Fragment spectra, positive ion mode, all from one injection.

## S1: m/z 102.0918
53.003 264
58.066 164 C3H8N+ loss of C2H4O
59.050 999 C3H7O+ loss of C2H5N
60.045 176 C2H6NO+ loss of C3H6
60.053 85
61.029 418
72.081 75 C4H10N+ loss of CH2O
74.097 518 C4H12N+ loss of CO
84.089 60
102.092 105 C5H12NO+ (precursor)
Which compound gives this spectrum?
Tentative composition C5H12NO+. (p = 0.90). Retention time: 9.8 min.

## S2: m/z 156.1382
58.066 999 C3H8N+ loss of C6H10O
92.021 80
96.081 81 C6H10N+ loss of C3H8O
97.076 65
98.097 839 C6H12N+ loss of C3H6O
114.953 132
156.138 709 C9H18NO+ (precursor)
What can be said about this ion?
Tentatively Triacetonamine, CC1(C)CC(=O)CC(C)(C)N1 (C9H17NO, [M+H]+). (p = 0.66). Retention time: 9.8 min.
Candidates for C9H17NO [M+H]+, with the chance of each: Triacetonamine, CC1(C)CC(=O)CC(C)(C)N1, p=0.66 | none of these, p=0.34

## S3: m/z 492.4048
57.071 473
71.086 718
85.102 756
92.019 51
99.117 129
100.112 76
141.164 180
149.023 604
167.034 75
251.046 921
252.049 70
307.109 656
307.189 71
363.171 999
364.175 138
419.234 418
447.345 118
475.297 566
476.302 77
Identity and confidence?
Tentative composition C30H54NO4+. Some main peaks are unassigned, so the spectrum may be mixed. Retention time: 9.9 min.

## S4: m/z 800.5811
86.097 222 C5H12N+
125.000 110 C2H6O4P+
184.073 999 C5H15NO4P+
185.077 98
217.018 68
781.554 60
800.587 76 C44H83NO9P+ (precursor)
What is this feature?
Tentative composition C44H83NO9P+. (p = 0.88). Retention time: 9.9 min.

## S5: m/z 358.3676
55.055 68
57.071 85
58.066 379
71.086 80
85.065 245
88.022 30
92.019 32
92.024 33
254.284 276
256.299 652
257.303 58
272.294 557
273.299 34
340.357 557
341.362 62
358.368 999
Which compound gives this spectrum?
The ion is C22H48NO2+. Retention time: 9.9 min.

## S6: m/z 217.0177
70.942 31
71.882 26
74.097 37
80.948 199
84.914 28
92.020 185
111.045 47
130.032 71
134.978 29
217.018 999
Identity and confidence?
Likely inorganic or metal-containing ion. A better scan would help confirm this. (p = 0.78). Retention time: 9.9 min.

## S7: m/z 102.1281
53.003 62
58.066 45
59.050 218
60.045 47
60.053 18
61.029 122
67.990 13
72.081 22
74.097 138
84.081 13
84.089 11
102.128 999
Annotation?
Tentative composition C6H16N+. Retention time: 9.9 min.

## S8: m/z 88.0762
70.066 276 C4H8N+ loss of H2O
72.045 126 C3H6NO+ loss of CH4
72.081 14
72.999 12
88.076 999 C4H10NO+ (precursor)
Which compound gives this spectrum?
Ion C4H10NO+, likely [M+H]+ of C4H9NO; structure open. (p = 0.83). Retention time: 9.9 min.

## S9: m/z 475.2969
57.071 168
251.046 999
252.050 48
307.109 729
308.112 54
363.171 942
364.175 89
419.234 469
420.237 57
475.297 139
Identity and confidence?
Ion C28H44O4P+, likely [M+H]+ of C28H43O4P; structure open. Retention time: 9.9 min.

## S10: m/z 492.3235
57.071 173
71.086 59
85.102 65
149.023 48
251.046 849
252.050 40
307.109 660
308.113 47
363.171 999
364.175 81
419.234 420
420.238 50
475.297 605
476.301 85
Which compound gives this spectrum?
The ion is C28H47NO4P+. Retention time: 9.9 min.

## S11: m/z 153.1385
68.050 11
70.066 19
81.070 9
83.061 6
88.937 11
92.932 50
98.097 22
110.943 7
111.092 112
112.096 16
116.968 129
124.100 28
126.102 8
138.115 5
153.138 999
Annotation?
The ion is C9H17N2+. Retention time: 9.9 min.

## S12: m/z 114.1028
55.019 84
58.066 53 C3H8N+ loss of C2H4N2
70.066 50 C4H8N+ loss of CH4N2
71.061 999 C3H7N2+ loss of C2H5N
72.045 59
72.081 144 C4H10N+ loss of CH2N2
88.937 152
96.081 206
114.103 650 C5H12N3+ (precursor)
Which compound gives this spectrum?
Ion C5H12N3+, likely [M+H]+ of C5H11N3; structure open. (p = 0.73). Retention time: 9.9 min.

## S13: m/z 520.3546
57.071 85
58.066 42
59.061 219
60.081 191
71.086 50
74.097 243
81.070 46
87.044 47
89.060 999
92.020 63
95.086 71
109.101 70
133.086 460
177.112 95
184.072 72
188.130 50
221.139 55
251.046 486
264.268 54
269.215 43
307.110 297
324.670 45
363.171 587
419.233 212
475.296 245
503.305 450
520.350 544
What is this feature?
Fragments with one fitting formula: 109.101 C8H13+, 95.086 C7H11+, 89.060 C4H9O2+, 74.097 C4H12N+, 71.086 C5H11+. Retention time: 9.9 min.

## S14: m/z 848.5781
71.074 83
71.086 69 C5H11+
73.946 42
79.055 46 C6H7+
86.097 799 C5H12N+
91.055 61 C7H7+
92.024 58
95.086 50 C7H11+
105.070 52 C8H9+
125.000 123
146.981 505 C2H5NaO4P+
184.073 837
664.499 78
665.510 999
666.515 209
789.503 384
790.501 55 C42H74NNaO9P+ loss of C4H10
848.575 923 C46H84NNaO9P+ (precursor)
What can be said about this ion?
Probably PC 38:4;O, C46H84NO9P, as [M+Na]+. (p = 0.79). Retention time: 10.0 min.

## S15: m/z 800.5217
67.055 53 C5H7+
71.074 47
79.055 47 C6H7+
81.071 52 C6H9+
86.097 473 C5H12N+
93.070 45 C7H9+
95.086 40 C7H11+
125.000 130
146.982 410 C2H5NaO4P+
184.073 999
185.077 84
217.018 40
617.452 174 C32H67NaO7P+
741.445 90
800.515 327 C44H76NNaO8P+ (precursor)
What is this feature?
Tentative composition C44H76NNaO8P+. Class: Glycerophospholipids. (p = 0.81). Retention time: 10.0 min.

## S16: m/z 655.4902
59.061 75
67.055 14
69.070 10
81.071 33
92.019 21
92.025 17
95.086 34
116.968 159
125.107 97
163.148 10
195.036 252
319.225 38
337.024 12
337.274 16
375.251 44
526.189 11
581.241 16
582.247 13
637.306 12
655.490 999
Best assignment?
Tentative composition C39H68NaO6+. Another ion of the same compound would help confirm this. Retention time: 10.0 min.

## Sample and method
Sample origin: Homo sapiens
MS platform: Q-Exactive MS
Study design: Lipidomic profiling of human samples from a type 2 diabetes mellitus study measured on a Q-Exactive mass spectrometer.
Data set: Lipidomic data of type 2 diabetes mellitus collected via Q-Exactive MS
Keywords: metabolomics
